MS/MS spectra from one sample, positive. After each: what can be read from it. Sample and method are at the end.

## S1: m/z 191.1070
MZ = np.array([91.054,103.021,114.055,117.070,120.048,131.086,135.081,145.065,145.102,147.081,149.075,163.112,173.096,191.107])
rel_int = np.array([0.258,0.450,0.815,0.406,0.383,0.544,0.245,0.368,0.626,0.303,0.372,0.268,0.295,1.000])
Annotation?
Composition C12H15O2+; not identified further. Estimated probability 1.00. Retention time: 147 s.
Chance of each structure: Ligustilide, CCCC=C1OC(=O)C2=C1CCC=C2 as [M+H]+ 8%; CCC(O)C#CC1C(O)CC2C(=O)CC21 as [M+H-H2O]+ 4%; 2-[4-oxo-5-[(Z)-pent-2-enyl]cyclopent-2-en-1-yl]acetic acid, CCC=CCC1C(=O)C=CC1CC(=O)O as [M+H-H2O]+ 3%; something else 85%
Peaks: 91.054 = C7H7+; 117.070 = C9H9+ loss of C3H6O2; 131.086 = C10H11+ loss of C2H4O2; 135.081 = C9H11O+ loss of C3H4O; 145.065 = C10H9O+ loss of C2H6O; 145.102 = C11H13+ loss of CH2O2; 147.081 = C10H11O+ loss of C2H4O; 163.112 = C11H15O+ loss of CO; 173.096 = C12H13O+ loss of H2O; 191.107 = C12H15O2+ (precursor)

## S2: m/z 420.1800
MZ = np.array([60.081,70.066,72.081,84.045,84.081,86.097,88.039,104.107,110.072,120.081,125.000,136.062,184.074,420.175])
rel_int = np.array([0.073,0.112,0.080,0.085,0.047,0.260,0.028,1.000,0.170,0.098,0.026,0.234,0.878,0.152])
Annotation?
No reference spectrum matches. Formula: undetermined. Small ions: 136.062 C5H6N5+, 120.081 C8H10N+, 110.072 C5H8N3+, 104.107 C5H14NO+, 86.097 C5H12N+, 84.045 C4H6NO+, 72.081 C4H10N+, 70.066 C4H8N+, 60.081 C3H10N+. Often a marker: 136.062 (protonated adenine), 110.072 (histidine immonium), 104.107 (choline); isomers are possible. Retention time: 158 s.

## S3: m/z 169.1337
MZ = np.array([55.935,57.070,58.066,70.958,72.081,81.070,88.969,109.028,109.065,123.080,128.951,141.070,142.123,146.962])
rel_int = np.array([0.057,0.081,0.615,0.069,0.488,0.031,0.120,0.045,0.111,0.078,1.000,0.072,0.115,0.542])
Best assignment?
Tentative composition C9H17N2O+. Another ion of the same compound would help confirm this. Some main peaks are unassigned, so the spectrum may be mixed. Retention time: 163 s.

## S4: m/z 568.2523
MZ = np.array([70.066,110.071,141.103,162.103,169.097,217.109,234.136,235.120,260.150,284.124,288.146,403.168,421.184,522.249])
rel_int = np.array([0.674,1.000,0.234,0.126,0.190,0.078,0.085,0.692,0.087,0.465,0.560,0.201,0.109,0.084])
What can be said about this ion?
Ion C27H34N7O7+, likely [M+H]+ of C27H33N7O7; structure open. Estimated probability 0.88. Retention time: 139 s.
Chance of each structure for C27H33N7O7 [M+H]+: CC1NC(=O)C2CCCN2C(=O)C(Cc2cnc[nH]2)NC(=O)C(Cc2ccccc2)NC(=O)C(CC(=O)O)NC1=O (in silico) 19%; something else 81%
Peaks: 70.066 = C4H8N+; 110.071 = C5H8N3+; 141.103 = C7H13N2O+; 162.103 = C9H12N3+; 169.097 = C8H13N2O2+; 217.109 = C11H13N4O+; 234.136 = C11H16N5O+; 235.120 = C11H15N4O2+; 284.124 = C12H18N3O5+; 403.168 = C25H19N6+; 421.184 = C18H25N6O6+

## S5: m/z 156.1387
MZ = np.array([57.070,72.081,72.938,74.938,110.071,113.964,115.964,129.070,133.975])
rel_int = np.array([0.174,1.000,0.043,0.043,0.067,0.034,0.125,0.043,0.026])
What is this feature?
Ion C9H18NO+, likely [M+H]+ of C9H17NO; structure open. Estimated probability 0.83. Retention time: 140 s.
Peaks: 57.070 = C4H9+ loss of C5H9NO; 72.081 = C4H10N+ loss of C5H8O

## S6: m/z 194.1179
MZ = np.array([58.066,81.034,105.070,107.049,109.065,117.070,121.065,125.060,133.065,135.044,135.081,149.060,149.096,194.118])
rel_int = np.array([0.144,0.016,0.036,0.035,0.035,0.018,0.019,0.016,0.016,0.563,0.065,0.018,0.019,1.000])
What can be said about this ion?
[M]+ of C11H16NO2; best candidate, uncertain: (4-carboxyphenyl)methyl-trimethylazanium, C[N+](C)(C)Cc1ccc(C(=O)O)cc1. Estimated probability 0.54. Retention time: 158 s.
Chance of each structure for C11H16NO2 [M]+: (4-carboxyphenyl)methyl-trimethylazanium, C[N+](C)(C)Cc1ccc(C(=O)O)cc1 54%; (3-carboxyphenyl)methyl-trimethylazanium, C[N+](C)(C)Cc1cccc(C(=O)O)c1 6%; something else 40%
Peaks: 58.066 = C3H8N+; 105.070 = C8H9+ loss of C3H7NO2; 107.049 = C7H7O+ loss of C4H9NO; 109.065 = C7H9O+ loss of C4H7NO; 135.044 = C8H7O2+ loss of C3H9N; 135.081 = C9H11O+ loss of C2H5NO; 194.118 = C11H16NO2+ (precursor)

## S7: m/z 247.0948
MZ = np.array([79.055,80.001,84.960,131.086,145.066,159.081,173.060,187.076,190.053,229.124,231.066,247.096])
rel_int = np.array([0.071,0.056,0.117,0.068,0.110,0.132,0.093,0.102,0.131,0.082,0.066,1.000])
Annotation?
Ion C12H16NaO4+, likely [M+Na]+ of C12H16O4; structure open. Estimated probability 0.70. Retention time: 137 s.
Peaks: 79.055 = C6H7+; 131.086 = C10H11+; 145.066 = C10H9O+; 159.081 = C11H11O+ loss of CH5NaO3; 173.060 = C11H9O2+ loss of CH7NaO2; 187.076 = C12H11O2+ loss of H5NaO2; 247.096 = C12H16NaO4+ (precursor)

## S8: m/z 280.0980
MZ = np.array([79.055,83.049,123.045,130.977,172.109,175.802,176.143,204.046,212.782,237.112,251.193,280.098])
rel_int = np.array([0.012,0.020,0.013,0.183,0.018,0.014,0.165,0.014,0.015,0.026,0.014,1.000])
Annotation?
[M+Na]+ of C12H19NO3S; best candidate, uncertain: CN(CCCc1ccccc1)CCS(=O)(=O)O. Estimated probability 0.55. Retention time: 143 s.
Chance of each structure for C12H19NO3S [M+Na]+: CN(CCCc1ccccc1)CCS(=O)(=O)O 55%; something else 45%
Peaks: 79.055 = C6H7+; 83.049 = C5H7O+; 123.045 = C7H7O2+; 130.977 = C2H4NaO3S+; 172.109 = C10H15NNa+; 176.143 = C12H18N+; 204.046 = C9H11NNaOS+ loss of C3H8O2; 280.098 = C12H19NNaO3S+ (precursor)

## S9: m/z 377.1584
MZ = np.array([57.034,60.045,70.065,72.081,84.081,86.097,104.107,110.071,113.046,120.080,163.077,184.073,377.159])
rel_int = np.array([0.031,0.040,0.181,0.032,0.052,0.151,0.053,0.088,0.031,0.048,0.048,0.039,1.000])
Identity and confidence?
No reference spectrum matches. Formula: undetermined. Small ions: 120.080 C8H10N+, 110.071 C5H8N3+, 104.107 C5H14NO+, 86.097 C5H12N+, 84.081 C5H10N+, 72.081 C4H10N+, 70.065 C4H8N+, 60.045 C2H6NO+, 57.034 C3H5O+. Often a marker: 120.080 (phenylalanine immonium), 110.071 (histidine immonium), 104.107 (choline); isomers are possible. Retention time: 153 s.

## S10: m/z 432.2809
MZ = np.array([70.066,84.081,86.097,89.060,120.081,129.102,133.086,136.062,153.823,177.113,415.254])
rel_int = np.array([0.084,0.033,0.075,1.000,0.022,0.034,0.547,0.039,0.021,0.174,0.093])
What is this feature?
Likely Nonaethylene glycol, OCCOCCOCCOCCOCCOCCOCCOCCOCCO (C18H38O10, [M+NH4]+). Likely class: Organooxygen compounds. Estimated probability 0.86. Retention time: 158 s.
Chance of each structure for C18H38O10 [M+NH4]+: Nonaethylene glycol, OCCOCCOCCOCCOCCOCCOCCOCCOCCO 86%; something else 14%
Peaks: 89.060 = C4H9O2+ from *CCOCCO; 133.086 = C6H13O3+ from *CCOCCOCCO; 177.113 = C8H17O4+ from *CCOCCOCCOCCO; 415.254 = C18H39O10+ loss of NH3

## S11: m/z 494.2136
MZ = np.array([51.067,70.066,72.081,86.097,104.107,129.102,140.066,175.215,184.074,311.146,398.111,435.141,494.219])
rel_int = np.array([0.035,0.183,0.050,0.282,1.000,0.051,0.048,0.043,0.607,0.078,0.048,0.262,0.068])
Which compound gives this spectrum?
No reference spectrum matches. Tentative formulas, best first: C23H32N3O9+ (score 0.27, explains 92%). Losses from the precursor: C3H9N to 435.141. Small ions: 104.107 C5H14NO+, 86.097 C5H12N+, 70.066 C4H8N+. Often a marker: 104.107 (choline), 70.066 (proline immonium); isomers are possible. Retention time: 138 s.

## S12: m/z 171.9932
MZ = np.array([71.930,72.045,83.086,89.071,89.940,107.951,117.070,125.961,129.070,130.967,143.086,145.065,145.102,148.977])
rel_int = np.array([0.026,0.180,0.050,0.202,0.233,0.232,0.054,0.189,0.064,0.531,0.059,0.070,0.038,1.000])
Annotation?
Likely inorganic or metal-containing ion. Estimated probability 0.80. Retention time: 160 s.

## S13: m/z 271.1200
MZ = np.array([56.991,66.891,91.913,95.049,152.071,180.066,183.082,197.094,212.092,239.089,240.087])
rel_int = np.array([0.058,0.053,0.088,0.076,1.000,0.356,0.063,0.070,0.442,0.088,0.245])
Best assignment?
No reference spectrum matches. Formula: undetermined. Small ions: 152.071 C8H10NO2+, 95.049 C6H7O+. Retention time: 162 s.

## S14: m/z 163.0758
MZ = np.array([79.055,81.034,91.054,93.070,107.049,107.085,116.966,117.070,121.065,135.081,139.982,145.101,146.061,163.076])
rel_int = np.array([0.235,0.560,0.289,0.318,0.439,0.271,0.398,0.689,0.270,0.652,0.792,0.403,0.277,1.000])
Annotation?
Composition C10H11O2+; not identified further. May be an in-source fragment. Estimated probability 1.00. Retention time: 146 s.
Peaks: 79.055 = C6H7+ loss of C4H4O2; 81.034 = C5H5O+ loss of C5H6O; 91.054 = C7H7+ loss of C3H4O2; 93.070 = C7H9+ loss of C3H2O2; 107.049 = C7H7O+ loss of C3H4O; 107.085 = C8H11+ loss of C2O2; 117.070 = C9H9+ loss of CH2O2; 121.065 = C8H9O+ loss of C2H2O; 135.081 = C9H11O+ loss of CO; 163.076 = C10H11O2+ (precursor)

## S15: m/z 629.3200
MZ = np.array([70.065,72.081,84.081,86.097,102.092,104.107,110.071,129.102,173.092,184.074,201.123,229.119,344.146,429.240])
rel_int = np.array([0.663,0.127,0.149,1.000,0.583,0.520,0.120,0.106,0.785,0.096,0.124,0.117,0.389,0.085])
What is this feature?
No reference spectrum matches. Formula: undetermined. Small ions: 173.092 C7H13N2O3+, 110.071 C5H8N3+, 104.107 C5H14NO+, 102.092 C5H12NO+, 86.097 C5H12N+, 84.081 C5H10N+, 72.081 C4H10N+, 70.065 C4H8N+. Often a marker: 104.107 (choline), 70.065 (proline immonium); isomers are possible. Retention time: 158 s.

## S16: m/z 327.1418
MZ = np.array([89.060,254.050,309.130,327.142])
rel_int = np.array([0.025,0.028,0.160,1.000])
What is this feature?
Tentative composition C14H24NaO7+. Another ion of the same compound would help confirm this. Estimated probability 0.64. Retention time: 161 s.
Peaks: 89.060 = C4H9O2+; 309.130 = C14H22NaO6+ loss of H2O; 327.142 = C14H24NaO7+ (precursor)

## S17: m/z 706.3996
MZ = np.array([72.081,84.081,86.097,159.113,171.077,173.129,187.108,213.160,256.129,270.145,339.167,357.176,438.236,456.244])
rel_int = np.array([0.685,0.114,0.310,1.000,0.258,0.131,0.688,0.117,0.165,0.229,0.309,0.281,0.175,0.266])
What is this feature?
Ion C30H56N7O12+, likely [M+H]+ of C30H55N7O12; structure open. Estimated probability 0.74. Retention time: 159 s.
Chance of each structure for C30H55N7O12 [M+H]+: CC(C)CC(NC(=O)C(NC(=O)C(CO)NC(=O)C(NC(=O)C(NC(=O)C(N)CO)C(C)C)C(C)O)C(C)C)C(=O)NC(C(=O)O)C(C)O (in silico) 17%; something else 83%
Peaks: 72.081 = C4H10N+; 84.081 = C5H10N+; 86.097 = C5H12N+; 159.113 = C7H15N2O2+; 171.077 = C7H11N2O3+; 173.129 = C8H17N2O2+; 187.108 = C8H15N2O3+; 213.160 = C11H21N2O2+; 256.129 = C11H18N3O4+; 270.145 = C12H20N3O4+; 339.167 = C15H23N4O5+

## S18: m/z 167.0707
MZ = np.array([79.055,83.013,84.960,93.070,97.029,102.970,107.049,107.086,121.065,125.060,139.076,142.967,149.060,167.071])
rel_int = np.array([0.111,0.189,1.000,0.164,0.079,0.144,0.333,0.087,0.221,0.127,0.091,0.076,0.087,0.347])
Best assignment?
Composition C9H11O3+; not identified further. Estimated probability 0.99. Retention time: 147 s.
Peaks: 79.055 = C6H7+ loss of C3H4O3; 83.013 = C4H3O2+ loss of C5H8O; 93.070 = C7H9+ loss of C2H2O3; 97.029 = C5H5O2+ loss of C4H6O; 107.049 = C7H7O+ loss of C2H4O2; 121.065 = C8H9O+ loss of CH2O2; 125.060 = C7H9O2+ loss of C2H2O; 139.076 = C8H11O2+ loss of CO; 149.060 = C9H9O2+ loss of H2O; 167.071 = C9H11O3+ (precursor)

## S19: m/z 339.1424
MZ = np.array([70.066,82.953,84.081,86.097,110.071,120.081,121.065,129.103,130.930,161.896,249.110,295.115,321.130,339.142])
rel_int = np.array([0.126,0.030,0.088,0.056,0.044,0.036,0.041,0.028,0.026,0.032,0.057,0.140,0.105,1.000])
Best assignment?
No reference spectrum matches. Tentative formulas, best first: C13H19N6O5+ (score 0.10, explains 80%). Small ions: 129.103 C6H13N2O+, 120.081 C8H10N+, 110.071 C5H8N3+, 86.097 C5H12N+, 84.081 C5H10N+, 70.066 C4H8N+. Often a marker: 120.081 (phenylalanine immonium), 110.071 (histidine immonium), 86.097 (leucine or isoleucine immonium); isomers are possible. Retention time: 149 s.

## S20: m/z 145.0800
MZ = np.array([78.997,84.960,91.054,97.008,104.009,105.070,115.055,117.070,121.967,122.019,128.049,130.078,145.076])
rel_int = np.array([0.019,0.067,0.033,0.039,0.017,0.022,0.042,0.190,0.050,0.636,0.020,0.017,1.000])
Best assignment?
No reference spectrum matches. Formula: undetermined. Retention time: 150 s.

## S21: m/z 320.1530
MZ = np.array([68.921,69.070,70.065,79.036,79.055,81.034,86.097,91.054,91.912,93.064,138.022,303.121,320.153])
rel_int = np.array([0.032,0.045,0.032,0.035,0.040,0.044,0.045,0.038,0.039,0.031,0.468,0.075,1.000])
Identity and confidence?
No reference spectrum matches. Tentative formulas, best first: C14H26NO5S+ (score 0.24, explains 65%); C17H23ClN3O+ (score 0.17, explains 65%). Small ions: 91.054 C7H7+, 86.097 C5H12N+, 81.034 C5H5O+, 79.055 C6H7+, 70.065 C4H8N+, 69.070 C5H9+. Retention time: 160 s.

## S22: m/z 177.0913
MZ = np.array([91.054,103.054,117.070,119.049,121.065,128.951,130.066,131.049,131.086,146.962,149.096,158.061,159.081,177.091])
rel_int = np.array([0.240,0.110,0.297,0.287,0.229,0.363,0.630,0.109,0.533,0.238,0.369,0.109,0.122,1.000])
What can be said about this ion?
Composition C11H13O2+; not identified further. Estimated probability 0.99. Retention time: 139 s.
Chance of each structure for C11H12O2 [M+H]+: Allyl phenylacetate, C=CCOC(=O)Cc1ccccc1 15%; 4-(3-oxobutyl)benzaldehyde, CC(=O)CCc1ccc(C=O)cc1 5%; something else 80%
Peaks: 91.054 = C7H7+ loss of C4H6O2; 103.054 = C8H7+ loss of C3H6O2; 117.070 = C9H9+ loss of C2H4O2; 119.049 = C8H7O+ loss of C3H6O; 121.065 = C8H9O+ loss of C3H4O; 131.049 = C9H7O+ loss of C2H6O; 131.086 = C10H11+ loss of CH2O2; 149.096 = C10H13O+ loss of CO; 159.081 = C11H11O+ loss of H2O; 177.091 = C11H13O2+ (precursor)

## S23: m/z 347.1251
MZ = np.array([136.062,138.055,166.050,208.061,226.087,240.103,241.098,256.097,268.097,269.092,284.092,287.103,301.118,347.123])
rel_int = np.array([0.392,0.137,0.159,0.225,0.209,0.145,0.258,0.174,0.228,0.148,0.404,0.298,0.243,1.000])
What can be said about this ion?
Tentative composition C17H19N2O6+. Estimated probability 0.84. Retention time: 149 s.
Peaks: 138.055 = C7H8NO2+; 166.050 = C8H8NO3+; 208.061 = C10H10NO4+; 226.087 = C14H12NO2+; 240.103 = C15H14NO2+; 241.098 = C14H13N2O2+; 256.097 = C15H14NO3+ loss of C2H5NO3; 268.097 = C16H14NO3+ loss of CH5NO3; 269.092 = C15H13N2O3+ loss of C2H6O3; 284.092 = C16H14NO4+ loss of CH5NO2; 287.103 = C15H15N2O4+ loss of C2H4O2; 301.118 = C16H17N2O4+ loss of CH2O2; 347.123 = C17H19N2O6+ (precursor)

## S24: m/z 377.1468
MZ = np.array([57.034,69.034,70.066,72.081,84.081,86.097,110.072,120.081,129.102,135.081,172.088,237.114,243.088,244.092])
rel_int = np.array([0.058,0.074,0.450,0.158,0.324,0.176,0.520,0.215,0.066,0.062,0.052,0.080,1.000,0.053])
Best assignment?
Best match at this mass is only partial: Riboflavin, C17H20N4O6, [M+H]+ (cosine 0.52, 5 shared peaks). Formula: undetermined. Small ions: 129.102 C6H13N2O+, 120.081 C8H10N+, 110.072 C5H8N3+, 86.097 C5H12N+, 84.081 C5H10N+, 72.081 C4H10N+, 70.066 C4H8N+, 69.034 C4H5O+, 57.034 C3H5O+. Often a marker: 120.081 (phenylalanine immonium), 110.072 (histidine immonium), 86.097 (leucine or isoleucine immonium); isomers are possible. Retention time: 149 s.

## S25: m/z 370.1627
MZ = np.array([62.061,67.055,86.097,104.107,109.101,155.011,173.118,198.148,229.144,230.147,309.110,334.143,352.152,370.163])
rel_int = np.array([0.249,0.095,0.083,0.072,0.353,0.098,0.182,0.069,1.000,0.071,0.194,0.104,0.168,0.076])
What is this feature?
A weak lead: LPE 9:1;O, C14H28NO8P, [M+H]+. Estimated probability 0.91. Retention time: 159 s.
Peaks: 62.061 = C2H8NO+; 67.055 = C5H7+; 86.097 = C5H12N+; 104.107 = C5H14NO+; 109.101 = C8H13+; 155.011 = C3H8O5P+; 173.118 = C9H17O3+; 229.144 = C12H21O4+; 309.110 = C12H22O7P+ loss of C2H7NO; 334.143 = C14H25NO6P+ loss of 2 H2O; 352.152 = C14H27NO7P+ loss of H2O; 370.163 = C14H29NO8P+ (precursor)

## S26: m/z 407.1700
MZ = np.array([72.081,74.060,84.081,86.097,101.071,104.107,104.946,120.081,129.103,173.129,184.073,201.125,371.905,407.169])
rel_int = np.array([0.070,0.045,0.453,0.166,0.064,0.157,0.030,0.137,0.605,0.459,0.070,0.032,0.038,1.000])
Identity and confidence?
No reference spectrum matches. Formula: undetermined. Small ions: 173.129 C8H17N2O2+, 129.103 C6H13N2O+, 120.081 C8H10N+, 104.107 C5H14NO+, 101.071 C4H9N2O+, 86.097 C5H12N+, 84.081 C5H10N+, 74.060 C3H8NO+, 72.081 C4H10N+. Often a marker: 120.081 (phenylalanine immonium), 104.107 (choline), 84.081 (lysine or pipecolate immonium); isomers are possible. Retention time: 142 s.

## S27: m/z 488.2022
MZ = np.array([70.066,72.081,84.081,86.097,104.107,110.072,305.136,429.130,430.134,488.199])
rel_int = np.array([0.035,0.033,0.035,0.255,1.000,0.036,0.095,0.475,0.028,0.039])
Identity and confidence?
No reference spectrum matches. Tentative formulas, best first: C24H30N3O8+ (score 0.26, explains 85%). Losses from the precursor: C3H9N to 429.130. Small ions: 104.107 C5H14NO+, 86.097 C5H12N+. Often a marker: 104.107 (choline), 86.097 (leucine or isoleucine immonium); isomers are possible. Retention time: 150 s.

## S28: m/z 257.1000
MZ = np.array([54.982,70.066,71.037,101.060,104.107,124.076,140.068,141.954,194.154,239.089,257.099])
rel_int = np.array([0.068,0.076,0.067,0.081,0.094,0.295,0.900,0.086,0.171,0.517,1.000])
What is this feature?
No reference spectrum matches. Formula: undetermined. Losses from the precursor: H2O to 239.089. Small ions: 124.076 C7H10NO+, 104.107 C5H14NO+, 101.060 C5H9O2+, 70.066 C4H8N+. Retention time: 138 s.

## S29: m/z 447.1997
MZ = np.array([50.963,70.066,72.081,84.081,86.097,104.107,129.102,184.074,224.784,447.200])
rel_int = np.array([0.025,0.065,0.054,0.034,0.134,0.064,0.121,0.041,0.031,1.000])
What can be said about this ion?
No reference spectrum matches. Formula: undetermined. Small ions: 129.102 C6H13N2O+, 104.107 C5H14NO+, 86.097 C5H12N+, 84.081 C5H10N+, 72.081 C4H10N+, 70.066 C4H8N+. Often a marker: 104.107 (choline), 84.081 (lysine or pipecolate immonium), 70.066 (proline immonium); isomers are possible. Retention time: 142 s.

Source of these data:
Sample origin: Mus musculus
Instrument: Q Exactive
Study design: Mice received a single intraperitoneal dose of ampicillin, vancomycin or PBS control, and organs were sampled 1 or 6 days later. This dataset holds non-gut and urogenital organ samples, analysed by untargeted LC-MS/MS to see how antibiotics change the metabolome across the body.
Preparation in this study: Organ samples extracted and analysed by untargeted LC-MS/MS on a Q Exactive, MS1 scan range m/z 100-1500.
Run details: material: heart; sex: female
Study: ABX 3D Mouse Plates 22-28
Tags: 3DMouse
Repository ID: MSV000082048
